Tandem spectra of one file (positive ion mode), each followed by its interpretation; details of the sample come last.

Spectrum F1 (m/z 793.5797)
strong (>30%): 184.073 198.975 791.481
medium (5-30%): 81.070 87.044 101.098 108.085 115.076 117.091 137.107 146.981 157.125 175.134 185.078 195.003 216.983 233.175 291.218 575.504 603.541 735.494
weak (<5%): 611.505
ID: Small ions: 117.091 C6H13O2+, 87.044 C4H7O2+, 81.070 C6H9+. No confident formula. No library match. Retention 621 s.

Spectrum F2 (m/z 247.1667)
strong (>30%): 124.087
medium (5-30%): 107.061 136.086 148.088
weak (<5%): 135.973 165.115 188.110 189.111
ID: Tentative composition C12H19N6+. (p = 0.74). Retention 791 s.

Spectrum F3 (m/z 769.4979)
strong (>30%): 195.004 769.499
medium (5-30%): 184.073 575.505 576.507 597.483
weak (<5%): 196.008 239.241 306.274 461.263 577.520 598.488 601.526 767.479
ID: Ion C40H75NaO10P+, likely [M+Na]+ of C40H75O10P; structure open. Likely class: Glycerophospholipids. (p = 0.87). Retention 656 s.

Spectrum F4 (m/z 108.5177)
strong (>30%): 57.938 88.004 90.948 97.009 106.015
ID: Likely inorganic or metal-containing ion. A better scan would help confirm this. (p = 0.77). Retention 793 s.

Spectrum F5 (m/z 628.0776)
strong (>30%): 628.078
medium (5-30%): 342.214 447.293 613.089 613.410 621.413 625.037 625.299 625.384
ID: Likely inorganic or metal-containing ion. A better scan would help confirm this. (p = 0.78). Retention 679 s.

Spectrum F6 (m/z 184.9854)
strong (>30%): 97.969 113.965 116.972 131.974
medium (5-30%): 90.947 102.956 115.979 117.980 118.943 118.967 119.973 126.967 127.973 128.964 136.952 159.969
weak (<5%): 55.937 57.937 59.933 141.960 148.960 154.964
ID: Likely inorganic or metal-containing ion. A better scan would help confirm this. (p = 0.78). Retention 796 s.

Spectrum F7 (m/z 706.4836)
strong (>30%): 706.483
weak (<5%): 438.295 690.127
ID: Tentative composition C37H71NO9P+. What was isolated is the M+2 isotope of that ion. (p = 0.51). Retention 741 s.

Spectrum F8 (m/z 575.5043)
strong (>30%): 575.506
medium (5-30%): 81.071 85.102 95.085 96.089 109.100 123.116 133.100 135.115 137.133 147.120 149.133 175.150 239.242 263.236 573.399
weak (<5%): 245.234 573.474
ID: Ion formula C37H67O4+; adduct and structure open. A better scan would help confirm this. Retention 626 s.

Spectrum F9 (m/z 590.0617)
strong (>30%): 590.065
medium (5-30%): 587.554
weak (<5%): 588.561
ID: Likely inorganic or metal-containing ion. A better scan would help confirm this. (p = 0.68). Retention 646 s.

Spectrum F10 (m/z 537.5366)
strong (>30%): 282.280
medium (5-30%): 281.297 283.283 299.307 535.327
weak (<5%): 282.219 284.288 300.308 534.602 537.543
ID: Fragments: 299.307 C18H39N2O+, 282.280 C18H36NO+, 281.297 C18H37N2+. Tentatively N-[2-(hexadecanoylamino)ethyl]hexadecanamide, CCCCCCCCCCCCCCCC(=O)NCCNC(=O)CCCCCCCCCCCCCCC or a related isomer (C34H68N2O2, [M+H]+). Likely class: Fatty Acyls. (p = 0.68). Retention 721 s.
Structure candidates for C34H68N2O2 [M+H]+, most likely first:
N-[2-(hexadecanoylamino)ethyl]hexadecanamide, CCCCCCCCCCCCCCCC(=O)NCCNC(=O)CCCCCCCCCCCCCCC: 0.68
something else: 0.32

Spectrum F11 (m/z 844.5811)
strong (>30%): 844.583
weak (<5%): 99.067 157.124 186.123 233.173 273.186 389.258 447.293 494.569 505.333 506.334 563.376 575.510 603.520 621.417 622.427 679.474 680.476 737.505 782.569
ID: Tentative composition C49H83NO8P+. A better scan would help confirm this. Retention 633 s.

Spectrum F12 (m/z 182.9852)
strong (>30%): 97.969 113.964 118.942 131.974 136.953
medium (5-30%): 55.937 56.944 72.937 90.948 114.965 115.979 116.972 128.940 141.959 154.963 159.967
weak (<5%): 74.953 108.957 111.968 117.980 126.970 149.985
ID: Likely inorganic or metal-containing ion. (p = 0.80). Retention 807 s.

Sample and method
Source given for the study: food metagenome
Instrument: maXis
Run details: food category: food_source_complex; extract: ethanol-water (19:1); material: Pizza_cheese_from_restaurant_or_fast_food_NS_as_to_type_of_crust; method: C18 reverse phase UHPLC, ESI positive, Bruker maXis impact HD; setting: solid material, frozen
Dataset: GFOP - Food - Beverage - Data set 1
